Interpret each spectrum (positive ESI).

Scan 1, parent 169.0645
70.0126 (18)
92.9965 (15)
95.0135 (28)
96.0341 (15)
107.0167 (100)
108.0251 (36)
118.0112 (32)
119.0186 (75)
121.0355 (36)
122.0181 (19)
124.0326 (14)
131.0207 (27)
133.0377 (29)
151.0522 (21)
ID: Mass differences fit H2O to 151.0522. No formula scored well. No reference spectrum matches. tR 0.5 min.

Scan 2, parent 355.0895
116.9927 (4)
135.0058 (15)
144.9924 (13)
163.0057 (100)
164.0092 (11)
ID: Candidate ion formulas, none certain: C16H14F3N2O4+, score 0.09. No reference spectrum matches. tR 0.6 min.

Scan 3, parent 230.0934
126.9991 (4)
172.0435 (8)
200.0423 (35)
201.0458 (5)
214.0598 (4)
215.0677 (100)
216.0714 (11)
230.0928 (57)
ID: Best ion formula, uncertain: C12H12N3O2+. Estimated probability 0.66. tR 0.8 min.
Assigned peaks: 215.0677 C11H9N3O2+• | 230.0928 precursor

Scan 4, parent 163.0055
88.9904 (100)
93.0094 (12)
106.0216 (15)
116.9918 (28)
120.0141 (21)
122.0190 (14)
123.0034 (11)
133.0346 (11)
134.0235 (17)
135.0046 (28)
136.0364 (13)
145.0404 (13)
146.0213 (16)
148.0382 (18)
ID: Likely metal adduct ion. Estimated probability 0.54. tR 1.3 min.

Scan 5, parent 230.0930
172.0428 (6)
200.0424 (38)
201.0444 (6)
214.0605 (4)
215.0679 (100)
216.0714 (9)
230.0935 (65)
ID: Best ion formula, uncertain: C12H12N3O2+. Estimated probability 0.66. tR 0.7 min.
Assigned peaks: 214.0605 C11H8N3O2+ | 215.0679 C11H9N3O2+• | 230.0935 precursor

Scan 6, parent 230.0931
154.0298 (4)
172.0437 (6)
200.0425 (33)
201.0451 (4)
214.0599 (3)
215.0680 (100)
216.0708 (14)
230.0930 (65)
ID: Best ion formula, uncertain: C12H12N3O2+. Estimated probability 0.66. tR 0.8 min.
Assigned peaks: 215.0680 C11H9N3O2+• | 230.0930 precursor

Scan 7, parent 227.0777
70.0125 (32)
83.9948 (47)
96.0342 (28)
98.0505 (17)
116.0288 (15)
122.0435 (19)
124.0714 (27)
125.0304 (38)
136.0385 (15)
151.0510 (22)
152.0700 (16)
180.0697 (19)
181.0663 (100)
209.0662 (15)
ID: Mass differences fit H2O to 209.0662. No formula scored well. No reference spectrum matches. tR 0.6 min.

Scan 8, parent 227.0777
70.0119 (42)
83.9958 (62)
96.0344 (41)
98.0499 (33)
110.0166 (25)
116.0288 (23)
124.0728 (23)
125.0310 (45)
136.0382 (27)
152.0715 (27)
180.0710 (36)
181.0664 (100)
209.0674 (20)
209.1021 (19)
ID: Mass differences fit H2O to 209.0674. No formula scored well. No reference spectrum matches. tR 0.5 min.

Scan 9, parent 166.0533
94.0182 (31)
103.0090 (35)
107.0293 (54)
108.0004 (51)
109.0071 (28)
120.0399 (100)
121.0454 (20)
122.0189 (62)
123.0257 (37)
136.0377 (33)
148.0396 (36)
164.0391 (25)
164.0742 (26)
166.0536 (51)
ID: No formula scored well. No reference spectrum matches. tR 0.5 min.

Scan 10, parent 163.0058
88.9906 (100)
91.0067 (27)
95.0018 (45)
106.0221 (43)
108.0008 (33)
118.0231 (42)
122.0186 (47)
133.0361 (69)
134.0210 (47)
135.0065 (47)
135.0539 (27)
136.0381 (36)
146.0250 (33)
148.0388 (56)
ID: Likely metal adduct ion. Estimated probability 0.54. tR 1.2 min.

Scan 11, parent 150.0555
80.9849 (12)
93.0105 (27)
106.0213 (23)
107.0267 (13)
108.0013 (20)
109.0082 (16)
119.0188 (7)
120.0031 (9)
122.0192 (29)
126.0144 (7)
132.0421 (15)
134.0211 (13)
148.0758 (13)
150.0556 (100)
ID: Best ion formula, uncertain: C8H8NO2+. The call may need more than this one scan. Some main peaks are unassigned, so the spectrum may be mixed. tR 0.6 min.

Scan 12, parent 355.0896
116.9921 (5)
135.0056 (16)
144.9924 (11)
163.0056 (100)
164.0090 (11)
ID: Candidate ion formulas, none certain: C16H14F3N2O4+, score 0.09. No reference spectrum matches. tR 1.2 min.

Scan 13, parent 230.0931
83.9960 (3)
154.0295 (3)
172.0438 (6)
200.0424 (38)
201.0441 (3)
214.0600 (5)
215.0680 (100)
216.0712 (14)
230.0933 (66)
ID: Best ion formula, uncertain: C12H12N3O2+. Estimated probability 0.66. tR 0.7 min.
Assigned peaks: 214.0600 C11H8N3O2+ | 215.0680 C11H9N3O2+• | 230.0933 precursor

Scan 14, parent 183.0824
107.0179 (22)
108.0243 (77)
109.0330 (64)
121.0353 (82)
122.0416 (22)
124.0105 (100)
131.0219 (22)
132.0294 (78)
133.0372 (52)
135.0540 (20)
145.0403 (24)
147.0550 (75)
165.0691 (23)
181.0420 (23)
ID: No formula scored well. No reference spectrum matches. tR 1.0 min.

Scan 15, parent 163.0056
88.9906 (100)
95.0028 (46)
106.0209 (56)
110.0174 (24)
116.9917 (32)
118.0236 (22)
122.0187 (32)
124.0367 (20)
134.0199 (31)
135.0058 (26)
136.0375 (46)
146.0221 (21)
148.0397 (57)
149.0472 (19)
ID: Likely metal adduct ion. Estimated probability 0.54. tR 1.2 min.

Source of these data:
Species: Pseudomonas fluorescens
Acquired on: impact HD
Extract: 50% methanol in water
Material: ground coffee culture extract
Time: day 7
Data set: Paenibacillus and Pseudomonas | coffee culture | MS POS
Tags: Coffee, Microbial culture
